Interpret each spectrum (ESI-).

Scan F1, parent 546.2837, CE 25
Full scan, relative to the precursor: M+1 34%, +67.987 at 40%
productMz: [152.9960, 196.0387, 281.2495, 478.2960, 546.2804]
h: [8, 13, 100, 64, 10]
Probably LPE 18:1, C23H46NO7P, as [M-H+HCOONa]-. Another ion of the same compound would help confirm this. Confidence 0.85. Retention 2.1 min.
Assigned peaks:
- 281.2495 = C18H33O2-
- 478.2960 = C23H45NO7P-
- 546.2804 = C24H46NNaO9P- (precursor)

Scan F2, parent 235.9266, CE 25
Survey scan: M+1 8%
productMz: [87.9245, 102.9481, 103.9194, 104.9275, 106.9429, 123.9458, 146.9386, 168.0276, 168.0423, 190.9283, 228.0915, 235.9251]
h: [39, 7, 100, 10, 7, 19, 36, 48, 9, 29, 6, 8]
Reads as inorganic or metal-containing ion. Confidence 0.80. Retention 2.1 min.

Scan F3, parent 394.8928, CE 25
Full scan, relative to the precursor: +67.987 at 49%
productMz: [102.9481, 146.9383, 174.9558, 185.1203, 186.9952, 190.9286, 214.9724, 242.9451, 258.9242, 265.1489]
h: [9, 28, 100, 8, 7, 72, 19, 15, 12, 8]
Reads as inorganic or metal-containing ion. Confidence 0.80. Retention 2.1 min.

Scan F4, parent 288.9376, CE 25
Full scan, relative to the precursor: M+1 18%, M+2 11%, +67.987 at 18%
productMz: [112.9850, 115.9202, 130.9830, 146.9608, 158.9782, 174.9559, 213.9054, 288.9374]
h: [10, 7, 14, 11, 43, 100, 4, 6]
Reads as inorganic or metal-containing ion. Confidence 0.80. Retention 2.2 min.

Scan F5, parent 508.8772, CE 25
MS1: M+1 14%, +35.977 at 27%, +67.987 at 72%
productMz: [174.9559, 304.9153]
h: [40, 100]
Reads as inorganic or metal-containing ion. Confidence 0.65. Retention 2.2 min.

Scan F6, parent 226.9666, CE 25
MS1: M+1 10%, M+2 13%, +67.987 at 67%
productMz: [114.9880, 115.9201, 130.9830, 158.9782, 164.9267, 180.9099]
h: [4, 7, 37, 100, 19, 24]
Reads as inorganic or metal-containing ion. Confidence 0.80. Retention 2.2 min.

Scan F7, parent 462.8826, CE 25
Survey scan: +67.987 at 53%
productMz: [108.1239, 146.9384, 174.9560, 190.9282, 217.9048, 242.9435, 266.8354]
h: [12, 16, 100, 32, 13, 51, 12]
Reads as inorganic or metal-containing ion. Confidence 0.80. Retention 2.2 min.

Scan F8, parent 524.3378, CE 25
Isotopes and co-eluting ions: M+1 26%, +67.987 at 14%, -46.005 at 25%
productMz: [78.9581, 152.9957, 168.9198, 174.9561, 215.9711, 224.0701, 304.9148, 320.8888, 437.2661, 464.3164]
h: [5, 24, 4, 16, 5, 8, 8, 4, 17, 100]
Composition C25H51NO8P-; not identified further. Likely class: Glycerophospholipids. This scan alone may not settle the call. Confidence 0.97. Retention 2.2 min.
Assigned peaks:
- 152.9957 = C3H6O5P-
- 224.0701 = C7H15NO5P-
- 464.3164 = C23H47NO6P-

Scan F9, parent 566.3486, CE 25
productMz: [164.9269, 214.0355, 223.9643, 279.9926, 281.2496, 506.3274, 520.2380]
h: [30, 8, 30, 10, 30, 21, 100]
Ion C27H53NO9P-, likely [M+HCOO]- of C26H52NO7P; structure open. Much of the strong signal is not assigned to this ion. The spectrum may be mixed. Retention 2.3 min.

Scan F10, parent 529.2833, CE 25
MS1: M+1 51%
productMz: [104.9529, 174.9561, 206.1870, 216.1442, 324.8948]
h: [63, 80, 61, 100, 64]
Ion formula probably C30H41O8-. This scan alone may not settle the call. Much of the strong signal is not assigned to this ion. Retention 2.3 min.

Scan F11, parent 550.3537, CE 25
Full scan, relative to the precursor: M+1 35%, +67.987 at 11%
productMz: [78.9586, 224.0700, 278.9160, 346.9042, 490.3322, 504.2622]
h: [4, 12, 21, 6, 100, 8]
Tentatively the lipid LPC O-18:2 (C26H52NO6P, [M+HCOO]-). Confidence 0.50. Retention 2.3 min.
Assigned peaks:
- 78.9586 = O3P-
- 224.0700 = C7H15NO5P-
- 490.3322 = C25H49NO6P-

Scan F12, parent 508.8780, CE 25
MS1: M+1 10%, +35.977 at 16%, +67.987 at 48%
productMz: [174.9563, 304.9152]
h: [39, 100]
Reads as inorganic or metal-containing ion. Confidence 0.80. Retention 2.3 min.

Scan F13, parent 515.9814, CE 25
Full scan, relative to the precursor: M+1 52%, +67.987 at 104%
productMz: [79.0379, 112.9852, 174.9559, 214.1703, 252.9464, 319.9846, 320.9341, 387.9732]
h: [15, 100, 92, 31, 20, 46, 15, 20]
Reads as inorganic or metal-containing ion. Confidence 0.80. Retention 2.3 min.

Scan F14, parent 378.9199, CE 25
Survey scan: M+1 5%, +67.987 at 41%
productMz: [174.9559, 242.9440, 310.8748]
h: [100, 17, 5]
Reads as inorganic or metal-containing ion. Confidence 0.80. Retention 2.3 min.

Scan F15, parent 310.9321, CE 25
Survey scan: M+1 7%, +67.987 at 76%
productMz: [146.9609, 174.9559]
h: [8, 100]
Reads as inorganic or metal-containing ion. Confidence 0.80. Retention 2.3 min.

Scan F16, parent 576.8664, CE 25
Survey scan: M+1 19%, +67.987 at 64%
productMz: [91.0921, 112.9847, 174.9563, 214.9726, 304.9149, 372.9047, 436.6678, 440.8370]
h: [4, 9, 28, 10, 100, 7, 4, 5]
Reads as inorganic or metal-containing ion. Confidence 0.80. Retention 2.3 min.

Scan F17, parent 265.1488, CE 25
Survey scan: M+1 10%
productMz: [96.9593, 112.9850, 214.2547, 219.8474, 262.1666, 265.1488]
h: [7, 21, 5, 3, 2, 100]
Ion formula probably C12H25O4S-. This scan alone may not settle the call. Retention 2.3 min.

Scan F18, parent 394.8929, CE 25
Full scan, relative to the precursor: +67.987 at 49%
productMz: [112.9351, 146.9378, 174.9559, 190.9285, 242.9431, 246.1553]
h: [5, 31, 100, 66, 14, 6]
Reads as inorganic or metal-containing ion. Confidence 0.80. Retention 2.3 min.

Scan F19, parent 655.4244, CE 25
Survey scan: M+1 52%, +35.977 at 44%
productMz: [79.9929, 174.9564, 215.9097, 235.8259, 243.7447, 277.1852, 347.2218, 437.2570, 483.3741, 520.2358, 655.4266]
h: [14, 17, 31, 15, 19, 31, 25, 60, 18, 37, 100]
[M-H]- of C39H60O8; best candidate, uncertain: CC(C)(C)c1cc(CCC(=O)OCC(CO)(CO)COC(=O)CCc2cc(C(C)(C)C)c(O)c(C(C)(C)C)c2)cc(C(C)(C)C)c1O. Retention 2.3 min.

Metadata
Organism: Homo sapiens
Instrument: ABI Sciex 6600 TripleTOF
Preparation in this study: Cells washed with PBS, extracted with cold methanol/acetonitrile (1:1), dried, redissolved in acetonitrile/water; HILIC (BEH Amide) with ammonium acetate/hydroxide and acetonitrile gradient; AB Sciex 6600 TripleTOF, positive and negative modes.
Run details: material: Cultured cells; strain: PLC/PRF/5 (PLC) hepatocellular carcinoma cell line; genotype: circLARP2 knockout; chromatography: HILIC; ACQUITY UPLC BEH Amide (100 x 2.1mm,1.7um)
Project: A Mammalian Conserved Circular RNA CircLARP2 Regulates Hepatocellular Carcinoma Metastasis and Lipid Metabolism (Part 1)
